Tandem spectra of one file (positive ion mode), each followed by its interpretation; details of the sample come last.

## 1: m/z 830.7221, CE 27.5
strong (>30%): 95.086 [C7H11+] 81.071 [C6H9+] 109.102 [C8H13+] 575.505 [C37H67O4+] 121.102 71.086 [C5H11+] 67.055 [C5H7+] 83.086 [C6H11+] 509.458 [C32H61O4+] 123.117 577.520 [C37H69O4+] 85.102 [C6H13+] 69.071 [C5H9+] 97.102 [C7H13+] 135.117
medium (5-30%): 93.070 [C7H9+] 219.175 [C15H23O+] 203.180 [C15H23+] 221.190 [C15H25O+] 161.133 [C12H17+] 548.541 [C36H70NO2+] 79.055 [C6H7+] 107.086 [C8H11+] 137.133 [C10H17+] 119.086 [C9H11+] 133.101 [C10H13+] 313.274 [C19H37O3+] 91.055 [C7H7+] 105.070 [C8H9+] 149.133 [C11H17+] 201.164 [C15H21+] 111.117 [C8H15+] 147.117 [C11H15+] 175.148 [C13H19+] 533.458 [C34H61O4+] 145.101 [C11H13+]
ID: The ion is C52H96NO6+. Likely class: Glycerolipids. A better scan would help confirm this. Confidence 0.97. Observed at 18.9 min.

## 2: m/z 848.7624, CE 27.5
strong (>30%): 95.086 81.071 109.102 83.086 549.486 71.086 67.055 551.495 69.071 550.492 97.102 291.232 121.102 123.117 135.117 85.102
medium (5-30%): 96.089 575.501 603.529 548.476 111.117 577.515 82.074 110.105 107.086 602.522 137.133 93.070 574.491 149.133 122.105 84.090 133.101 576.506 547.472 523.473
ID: Ion formula probably C53H100NO6+. What was isolated is the M+2 isotope of that ion. Confidence 0.73. Observed at 19.1 min.

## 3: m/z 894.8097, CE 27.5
strong (>30%): 826.699 579.536 [C37H71O4+] 95.086 [C7H11+] 593.515 [C37H69O5+] 621.546 81.071 [C6H9+]
medium (5-30%): 83.086 [C6H11+] 109.102 [C8H13+] 71.086 [C5H11+] 97.102 [C7H13+] 123.117 85.102 [C6H13+] 67.055 [C5H7+] 69.071 [C5H9+] 111.117 [C8H15+] 141.128 [C9H17O+] 299.258 [C18H35O3+] 549.489 [C35H65O4+] 121.102 135.117 137.133 [C10H17+] 544.443 90.092 107.086 [C8H11+] 263.237 522.461 245.227 [C18H29+] 253.253 [C17H33O+] 133.102 [C10H13+] 543.440 93.070 [C7H9+]
weak (<5%): 313.274 [C19H37O3+] 125.133 [C9H17+] 239.237 [C16H31O+] 626.521 149.133 [C11H17+]
ID: The ion is C55H108NO7+. Likely class: Glycerolipids. Confidence 0.96. The spectrum may be mixed. Observed at 19.4 min.

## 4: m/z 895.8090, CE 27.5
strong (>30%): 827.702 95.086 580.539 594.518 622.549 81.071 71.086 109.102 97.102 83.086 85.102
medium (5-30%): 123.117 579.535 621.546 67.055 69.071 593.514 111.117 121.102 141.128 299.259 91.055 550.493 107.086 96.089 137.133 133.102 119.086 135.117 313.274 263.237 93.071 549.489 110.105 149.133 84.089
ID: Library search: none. No formula scored well. Low-mass fragments fit 149.133 C11H17+, 137.133 C10H17+, 133.102 C10H13+, 119.086 C9H11+, 111.117 C8H15+, 109.102 C8H13+, 107.086 C8H11+, 97.102 C7H13+, 95.086 C7H11+, 93.071 C7H9+, 91.055 C7H7+, 85.102 C6H13+, 83.086 C6H11+, 81.071 C6H9+, 71.086 C5H11+, 69.071 C5H9+, 67.055 C5H7+. The spectrum may be mixed. Observed at 19.4 min.

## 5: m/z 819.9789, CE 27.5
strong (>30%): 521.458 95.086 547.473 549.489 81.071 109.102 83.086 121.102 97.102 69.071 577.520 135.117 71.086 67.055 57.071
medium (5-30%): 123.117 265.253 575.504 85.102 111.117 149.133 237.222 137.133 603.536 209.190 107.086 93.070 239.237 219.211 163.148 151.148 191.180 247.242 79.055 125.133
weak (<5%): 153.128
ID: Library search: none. No formula scored well. Low-mass fragments fit 163.148 C12H19+, 151.148 C11H19+, 149.133 C11H17+, 137.133 C10H17+, 125.133 C9H17+, 111.117 C8H15+, 109.102 C8H13+, 107.086 C8H11+, 97.102 C7H13+, 95.086 C7H11+, 93.070 C7H9+, 85.102 C6H13+, 83.086 C6H11+, 81.071 C6H9+, 79.055 C6H7+, 71.086 C5H11+, 69.071 C5H9+, 67.055 C5H7+, 57.071 C4H9+. The spectrum may be mixed. Observed at 19.5 min.

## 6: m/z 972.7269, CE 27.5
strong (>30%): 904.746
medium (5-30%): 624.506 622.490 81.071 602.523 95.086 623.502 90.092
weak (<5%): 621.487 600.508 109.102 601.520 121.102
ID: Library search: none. No formula scored well. Low-mass fragments fit 95.086 C7H11+, 90.092 C4H12NO+, 81.071 C6H9+. Observed at 19.6 min.

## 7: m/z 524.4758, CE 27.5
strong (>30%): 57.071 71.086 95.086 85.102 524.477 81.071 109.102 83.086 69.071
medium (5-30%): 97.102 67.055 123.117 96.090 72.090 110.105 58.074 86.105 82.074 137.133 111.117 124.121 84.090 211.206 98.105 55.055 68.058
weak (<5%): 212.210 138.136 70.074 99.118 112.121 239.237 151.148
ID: Ion formula probably C33H63O4+. Observed at 19.6 min.

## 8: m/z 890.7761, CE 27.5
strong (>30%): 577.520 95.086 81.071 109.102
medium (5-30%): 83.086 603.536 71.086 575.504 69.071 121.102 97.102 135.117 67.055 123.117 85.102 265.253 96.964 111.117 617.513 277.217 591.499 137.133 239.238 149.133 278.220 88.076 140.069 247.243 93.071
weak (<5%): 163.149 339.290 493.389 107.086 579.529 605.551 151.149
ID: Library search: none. No formula scored well. Low-mass fragments fit 149.133 C11H17+, 137.133 C10H17+, 111.117 C8H15+, 109.102 C8H13+, 97.102 C7H13+, 95.086 C7H11+, 93.071 C7H9+, 88.076 C4H10NO+, 85.102 C6H13+, 83.086 C6H11+, 81.071 C6H9+, 71.086 C5H11+, 69.071 C5H9+, 67.055 C5H7+. Observed at 19.7 min.

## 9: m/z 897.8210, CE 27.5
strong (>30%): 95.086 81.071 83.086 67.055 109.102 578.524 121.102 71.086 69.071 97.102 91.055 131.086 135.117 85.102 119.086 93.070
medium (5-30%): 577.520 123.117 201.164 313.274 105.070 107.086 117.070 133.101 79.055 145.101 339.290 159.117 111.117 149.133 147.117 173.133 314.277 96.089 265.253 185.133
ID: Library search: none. No formula scored well. Low-mass fragments fit 173.133 C13H17+, 159.117 C12H15+, 149.133 C11H17+, 147.117 C11H15+, 145.101 C11H13+, 133.101 C10H13+, 131.086 C10H11+, 119.086 C9H11+, 117.070 C9H9+, 111.117 C8H15+, 109.102 C8H13+, 107.086 C8H11+, 105.070 C8H9+, 97.102 C7H13+, 95.086 C7H11+, 93.070 C7H9+, 91.055 C7H7+, 85.102 C6H13+, 83.086 C6H11+, 81.071 C6H9+, 79.055 C6H7+, 71.086 C5H11+, 69.071 C5H9+, 67.055 C5H7+. The spectrum may be mixed. Observed at 19.7 min.

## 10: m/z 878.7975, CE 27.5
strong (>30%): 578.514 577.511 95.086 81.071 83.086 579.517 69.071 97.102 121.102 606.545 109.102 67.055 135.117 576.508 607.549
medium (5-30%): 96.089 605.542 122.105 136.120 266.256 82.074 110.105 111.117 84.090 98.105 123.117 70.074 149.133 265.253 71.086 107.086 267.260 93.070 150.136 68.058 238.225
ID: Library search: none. No formula scored well. Low-mass fragments fit 149.133 C11H17+, 111.117 C8H15+, 109.102 C8H13+, 107.086 C8H11+, 97.102 C7H13+, 95.086 C7H11+, 93.070 C7H9+, 83.086 C6H11+, 81.071 C6H9+, 71.086 C5H11+, 69.071 C5H9+, 67.055 C5H7+. The spectrum may be mixed. Observed at 20.3 min.

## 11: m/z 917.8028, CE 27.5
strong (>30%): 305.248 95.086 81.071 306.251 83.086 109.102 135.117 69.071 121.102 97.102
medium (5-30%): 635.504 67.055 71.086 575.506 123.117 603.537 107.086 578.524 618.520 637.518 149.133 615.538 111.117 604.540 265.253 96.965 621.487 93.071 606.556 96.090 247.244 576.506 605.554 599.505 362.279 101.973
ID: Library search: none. No formula scored well. Low-mass fragments fit 149.133 C11H17+, 111.117 C8H15+, 109.102 C8H13+, 107.086 C8H11+, 97.102 C7H13+, 95.086 C7H11+, 93.071 C7H9+, 83.086 C6H11+, 81.071 C6H9+, 71.086 C5H11+, 69.071 C5H9+, 67.055 C5H7+. Observed at 20.4 min.

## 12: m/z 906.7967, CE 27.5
strong (>30%): 624.506 602.524 95.086 [C7H11+] 81.071 [C6H9+] 623.502 67.055 [C5H7+] 71.086 [C5H11+] 626.521 85.102 [C6H13+] 83.086 [C6H11+] 109.102 [C8H13+]
medium (5-30%): 601.520 [C39H69O4+] 69.071 [C5H9+] 604.539 121.102 97.102 [C7H13+] 135.117 93.071 [C7H9+] 625.518 123.117 649.520 [C43H69O4+] 107.086 [C8H11+] 91.055 [C7H7+] 265.253 [C18H33O+] 133.102 [C10H13+] 603.536 [C39H71O4+] 119.086 [C9H11+] 149.133 [C11H17+] 105.070 [C8H9+] 111.117 [C8H15+] 337.274 [C21H37O3+] 79.055 [C6H7+] 263.237 [C18H31O+] 161.133 [C12H17+] 147.117 [C11H15+] 131.086 [C10H11+]
ID: Ion formula probably C59H104NO5+. Another ion of the same compound would help confirm this. Confidence 0.54. The spectrum may be mixed. Observed at 20.4 min.

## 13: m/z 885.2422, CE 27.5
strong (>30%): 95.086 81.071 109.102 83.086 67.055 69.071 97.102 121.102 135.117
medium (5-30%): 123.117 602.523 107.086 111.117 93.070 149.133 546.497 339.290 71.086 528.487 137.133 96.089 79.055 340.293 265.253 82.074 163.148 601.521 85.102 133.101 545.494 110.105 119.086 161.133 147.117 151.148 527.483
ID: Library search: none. No formula scored well. Low-mass fragments fit 163.148 C12H19+, 161.133 C12H17+, 151.148 C11H19+, 149.133 C11H17+, 147.117 C11H15+, 137.133 C10H17+, 133.101 C10H13+, 119.086 C9H11+, 111.117 C8H15+, 109.102 C8H13+, 107.086 C8H11+, 97.102 C7H13+, 95.086 C7H11+, 93.070 C7H9+, 85.102 C6H13+, 83.086 C6H11+, 81.071 C6H9+, 79.055 C6H7+, 71.086 C5H11+, 69.071 C5H9+, 67.055 C5H7+. Observed at 20.5 min.

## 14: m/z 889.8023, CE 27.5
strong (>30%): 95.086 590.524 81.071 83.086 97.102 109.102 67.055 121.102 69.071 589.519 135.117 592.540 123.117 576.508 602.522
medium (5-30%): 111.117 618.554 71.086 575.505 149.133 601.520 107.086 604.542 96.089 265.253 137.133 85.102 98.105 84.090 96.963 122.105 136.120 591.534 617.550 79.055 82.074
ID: Ion formula probably C56H106NO6+. Observed at 20.6 min.

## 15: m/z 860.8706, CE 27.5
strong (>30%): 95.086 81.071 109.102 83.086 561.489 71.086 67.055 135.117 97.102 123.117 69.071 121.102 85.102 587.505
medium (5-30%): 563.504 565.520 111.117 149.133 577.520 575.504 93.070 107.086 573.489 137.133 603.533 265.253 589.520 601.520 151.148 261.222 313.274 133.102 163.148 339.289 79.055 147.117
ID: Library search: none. No formula scored well. Low-mass fragments fit 163.148 C12H19+, 151.148 C11H19+, 149.133 C11H17+, 147.117 C11H15+, 137.133 C10H17+, 133.102 C10H13+, 111.117 C8H15+, 109.102 C8H13+, 107.086 C8H11+, 97.102 C7H13+, 95.086 C7H11+, 93.070 C7H9+, 85.102 C6H13+, 83.086 C6H11+, 81.071 C6H9+, 79.055 C6H7+, 71.086 C5H11+, 69.071 C5H9+, 67.055 C5H7+. The spectrum may be mixed. Observed at 20.7 min.

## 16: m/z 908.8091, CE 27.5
strong (>30%): 71.086 [C5H11+] 85.102 [C6H13+]
medium (5-30%): 81.071 [C6H9+] 95.086 [C7H11+] 561.525 [C37H69O3+] 83.086 [C6H11+] 67.055 [C5H7+] 97.102 [C7H13+] 109.102 [C8H13+] 121.102 99.117 [C7H15+] 99.081 [C6H11O+] 69.071 [C5H9+] 107.086 [C8H11+] 649.520 93.070 [C7H9+] 135.117 119.086 [C9H11+] 123.117 91.055 [C7H7+] 201.164 [C15H21+] 625.514 131.086 [C10H11+] 313.253 [C22H33O+] 145.101 [C11H13+] 611.541 [C41H71O3+] 105.070 [C8H9+] 159.117 [C12H15+] 113.133 [C8H17+] 79.055 [C6H7+] 111.117 [C8H15+] 133.101 [C10H13+] 175.148 [C13H19+] 117.070 [C9H9+] 173.133 [C13H17+]
weak (<5%): 147.117 [C11H15+]
ID: Likely formula C59H102O5 ([M+NH4]+, ion C59H106NO5+). Likely class: Glycerolipids. A better scan would help confirm this. Confidence 0.92. Observed at 20.8 min.

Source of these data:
Sample origin: Homo sapiens
Instrument: Thermo Q Exactive Orbitrap
Clinical group: healthy
Extract: hexane phase (neutral lipids)
Material: adipose tissue
Run details: sample source: Abdominal WAT; extraction phase: HEX; chromatography: Reversed phase; Thermo Accucore C18 (150 x 2.1mm,2.6um)
Title: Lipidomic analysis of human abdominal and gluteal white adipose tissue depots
